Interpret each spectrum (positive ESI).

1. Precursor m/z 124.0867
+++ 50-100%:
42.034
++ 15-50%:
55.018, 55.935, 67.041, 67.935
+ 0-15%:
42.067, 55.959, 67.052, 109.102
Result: Ion C6H10N3+, likely [M+H]+ of C6H9N3; structure open. Estimated probability 0.80. Elutes at 301 s.
Fragment ions: 42.034 = C2H4N+ loss of C4H6N2

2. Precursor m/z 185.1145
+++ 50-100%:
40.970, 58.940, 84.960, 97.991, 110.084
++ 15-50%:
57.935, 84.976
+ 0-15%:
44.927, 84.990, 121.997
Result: Reads as inorganic or metal-containing ion. A better scan would help confirm this. Estimated probability 0.75. Elutes at 303 s.

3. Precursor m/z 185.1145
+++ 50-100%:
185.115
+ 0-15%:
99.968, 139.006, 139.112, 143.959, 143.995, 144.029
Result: Reads as inorganic or metal-containing ion. A better scan would help confirm this. Estimated probability 0.78. Elutes at 299 s.

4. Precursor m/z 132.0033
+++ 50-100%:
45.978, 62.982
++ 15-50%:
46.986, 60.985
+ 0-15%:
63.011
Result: Reads as inorganic or metal-containing ion. Estimated probability 0.80. Elutes at 300 s.

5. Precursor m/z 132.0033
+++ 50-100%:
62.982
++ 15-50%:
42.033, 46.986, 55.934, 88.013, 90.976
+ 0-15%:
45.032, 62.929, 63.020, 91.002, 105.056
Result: Reads as inorganic or metal-containing ion. Estimated probability 0.80. Elutes at 300 s.

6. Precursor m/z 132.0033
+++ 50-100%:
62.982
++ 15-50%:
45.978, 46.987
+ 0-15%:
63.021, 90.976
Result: Reads as inorganic or metal-containing ion. Estimated probability 0.80. Elutes at 299 s.

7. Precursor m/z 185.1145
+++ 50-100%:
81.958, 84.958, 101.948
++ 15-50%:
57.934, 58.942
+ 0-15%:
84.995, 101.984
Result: Reads as inorganic or metal-containing ion. A better scan would help confirm this. Estimated probability 0.78. Elutes at 308 s.

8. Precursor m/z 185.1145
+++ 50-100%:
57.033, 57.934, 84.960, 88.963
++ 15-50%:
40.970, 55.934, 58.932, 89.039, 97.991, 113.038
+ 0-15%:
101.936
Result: Reads as inorganic or metal-containing ion. A better scan would help confirm this. Estimated probability 0.78. Elutes at 311 s.

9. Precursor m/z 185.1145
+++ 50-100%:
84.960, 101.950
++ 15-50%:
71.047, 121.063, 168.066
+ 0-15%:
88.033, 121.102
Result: Reads as inorganic or metal-containing ion. A better scan would help confirm this. Estimated probability 0.78. Elutes at 304 s.

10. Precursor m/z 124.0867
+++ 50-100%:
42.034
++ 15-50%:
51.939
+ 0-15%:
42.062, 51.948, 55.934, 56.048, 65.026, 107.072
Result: [M+H]+ of C6H9N3; best candidate, uncertain: 3,3'-Iminobispropanenitrile, N#CCCNCCC#N. Class: Organonitrogen compounds. Estimated probability 0.61. Elutes at 306 s.
Fragment ions: 42.034 = C2H4N+ loss of C4H6N2
Possible structures for C6H9N3 [M+H]+ (probability): 3,3'-Iminobispropanenitrile, N#CCCNCCC#N 61% | none of these 39%

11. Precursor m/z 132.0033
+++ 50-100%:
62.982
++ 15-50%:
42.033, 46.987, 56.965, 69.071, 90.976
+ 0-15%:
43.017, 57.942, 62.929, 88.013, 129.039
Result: Reads as inorganic or metal-containing ion. Estimated probability 0.80. Elutes at 302 s.

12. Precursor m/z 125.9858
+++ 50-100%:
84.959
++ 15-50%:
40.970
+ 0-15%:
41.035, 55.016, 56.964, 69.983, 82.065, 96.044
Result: Reads as inorganic or metal-containing ion. Estimated probability 0.80. Elutes at 300 s.

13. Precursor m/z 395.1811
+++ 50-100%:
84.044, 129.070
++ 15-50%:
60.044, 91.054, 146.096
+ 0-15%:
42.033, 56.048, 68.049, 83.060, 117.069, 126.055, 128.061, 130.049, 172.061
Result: Low-mass fragments fit 146.096 C10H12N+, 129.070 C10H9+, 84.044 C4H6NO+, 83.060 C4H7N2+, 68.049 C4H6N+, 60.044 C2H6NO+, 56.048 C3H6N+, 42.033 C2H4N+. Ranked ion formulas (unconfirmed): C19H27N2O7+ (score 0.23, explains 97%). Elutes at 308 s.

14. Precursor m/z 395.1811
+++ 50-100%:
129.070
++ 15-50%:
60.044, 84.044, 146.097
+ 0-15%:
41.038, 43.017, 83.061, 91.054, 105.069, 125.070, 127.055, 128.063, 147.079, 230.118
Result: Low-mass fragments fit 146.097 C10H12N+, 129.070 C10H9+, 91.054 C7H7+, 84.044 C4H6NO+, 60.044 C2H6NO+, 43.017 C2H3O+. Ranked ion formulas (unconfirmed): C19H27N2O7+ (score 0.25, explains 94%). Elutes at 307 s.

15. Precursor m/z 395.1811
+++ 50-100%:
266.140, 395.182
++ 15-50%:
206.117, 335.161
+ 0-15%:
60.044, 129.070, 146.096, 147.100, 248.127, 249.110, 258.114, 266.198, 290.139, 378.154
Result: Losses from the precursor: C2H4O2 to 335.161, C5H7NO3 to 266.140. Ranked ion formulas (unconfirmed): C19H27N2O7+ (score 0.73, explains 91%). If right, neutral C19H26N2O7, [M+H]+. Assuming C19H27N2O7+: assigned ions: 378.154 C19H24NO7+, 335.161 C17H23N2O5+, 266.140 C14H20NO4+, 249.110 C14H17O4+, 248.127 C14H18NO3+, 206.117 C12H16NO2+, 146.096 C10H12N+, 129.070 C10H9+. Elutes at 307 s.

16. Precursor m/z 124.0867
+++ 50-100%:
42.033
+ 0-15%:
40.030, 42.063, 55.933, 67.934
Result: Ion C6H10N3+, likely [M+H]+ of C6H9N3; structure open. Estimated probability 0.82. Elutes at 309 s.
Fragment ions: 42.033 = C2H4N+ loss of C4H6N2
Possible structures for C6H9N3 [M+H]+ (probability): benzene-1,3,5-triamine, Nc1cc(N)cc(N)c1 34% | 3,3'-Iminobispropanenitrile, N#CCCNCCC#N 7% | benzene-1,2,4-triamine, Nc1ccc(N)c(N)c1 5% | none of these 54%

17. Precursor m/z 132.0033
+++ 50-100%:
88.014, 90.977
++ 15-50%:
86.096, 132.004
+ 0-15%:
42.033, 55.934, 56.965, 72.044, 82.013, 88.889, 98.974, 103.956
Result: Reads as inorganic or metal-containing ion. A better scan would help confirm this. Estimated probability 0.78. Elutes at 305 s.

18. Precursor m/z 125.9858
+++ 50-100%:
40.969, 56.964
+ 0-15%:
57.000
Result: Reads as inorganic or metal-containing ion. A better scan would help confirm this. Estimated probability 0.51. Elutes at 311 s.

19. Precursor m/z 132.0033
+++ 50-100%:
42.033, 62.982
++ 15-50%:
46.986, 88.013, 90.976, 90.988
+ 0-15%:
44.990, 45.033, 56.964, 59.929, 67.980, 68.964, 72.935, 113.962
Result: Reads as inorganic or metal-containing ion. Estimated probability 0.80. Elutes at 309 s.

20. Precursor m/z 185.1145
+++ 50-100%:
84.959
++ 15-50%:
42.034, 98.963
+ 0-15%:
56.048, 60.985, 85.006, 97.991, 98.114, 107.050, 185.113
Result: Reads as inorganic or metal-containing ion. A better scan would help confirm this. Estimated probability 0.78. Elutes at 310 s.

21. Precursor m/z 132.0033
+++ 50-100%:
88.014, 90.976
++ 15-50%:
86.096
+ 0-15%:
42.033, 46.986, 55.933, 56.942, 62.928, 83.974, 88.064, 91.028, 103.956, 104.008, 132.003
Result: Reads as inorganic or metal-containing ion. A better scan would help confirm this. Estimated probability 0.78. Elutes at 308 s.

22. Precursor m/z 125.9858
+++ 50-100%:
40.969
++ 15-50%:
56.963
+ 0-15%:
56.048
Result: Reads as inorganic or metal-containing ion. A better scan would help confirm this. Estimated probability 0.53. Elutes at 310 s.

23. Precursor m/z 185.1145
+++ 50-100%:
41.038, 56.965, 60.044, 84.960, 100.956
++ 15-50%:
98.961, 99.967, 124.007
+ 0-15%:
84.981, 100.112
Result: Reads as inorganic or metal-containing ion. A better scan would help confirm this. Estimated probability 0.78. Elutes at 299 s.

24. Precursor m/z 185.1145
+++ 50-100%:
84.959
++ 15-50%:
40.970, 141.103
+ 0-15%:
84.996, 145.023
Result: Reads as inorganic or metal-containing ion. A better scan would help confirm this. Estimated probability 0.78. Elutes at 306 s.

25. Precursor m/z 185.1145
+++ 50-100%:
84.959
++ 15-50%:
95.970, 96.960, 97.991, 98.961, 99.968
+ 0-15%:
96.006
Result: Reads as inorganic or metal-containing ion. Estimated probability 0.80. Elutes at 307 s.

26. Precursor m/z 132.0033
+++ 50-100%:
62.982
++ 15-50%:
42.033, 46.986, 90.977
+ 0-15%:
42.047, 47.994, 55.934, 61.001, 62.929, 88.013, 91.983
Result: Reads as inorganic or metal-containing ion. Estimated probability 0.80. Elutes at 305 s.

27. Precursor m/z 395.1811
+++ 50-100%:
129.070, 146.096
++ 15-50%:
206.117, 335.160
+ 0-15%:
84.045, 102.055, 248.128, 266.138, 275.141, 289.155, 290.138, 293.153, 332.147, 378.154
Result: Losses from the precursor: C2H4O2 to 335.160, C5H7NO3 to 266.138. Ranked ion formulas (unconfirmed): C19H27N2O7+ (score 0.82, explains 90%). If right, neutral C19H26N2O7, [M+H]+. Assuming C19H27N2O7+: fragment formulas: 378.154 C19H24NO7+, 335.160 C17H23N2O5+, 332.147 C18H22NO5+, 290.138 C16H20NO4+, 289.155 C16H21N2O3+, 266.138 C14H20NO4+, 248.128 C14H18NO3+, 206.117 C12H16NO2+, 146.096 C10H12N+, 129.070 C10H9+, 102.055 C4H8NO2+, 84.045 C4H6NO+. Elutes at 307 s.

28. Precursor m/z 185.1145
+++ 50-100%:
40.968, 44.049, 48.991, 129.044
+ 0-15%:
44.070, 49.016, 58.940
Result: Reads as inorganic or metal-containing ion. A better scan would help confirm this. Estimated probability 0.77. Elutes at 306 s.

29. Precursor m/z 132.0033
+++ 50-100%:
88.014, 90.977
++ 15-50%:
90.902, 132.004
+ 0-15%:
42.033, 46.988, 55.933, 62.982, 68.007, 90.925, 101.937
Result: Reads as inorganic or metal-containing ion. A better scan would help confirm this. Estimated probability 0.77. Elutes at 311 s.

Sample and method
Organism: Aspergillus section Flavi
Mass spectrometer: Agilent Quadrupole Time-of-Flight LC/MS
Run details: extract: isopropanol:ethyl acetate (1:3) with 1% formic acid; medium: Czapek yeast agar (CYA); time: 7 days; material: agar culture plugs
Title: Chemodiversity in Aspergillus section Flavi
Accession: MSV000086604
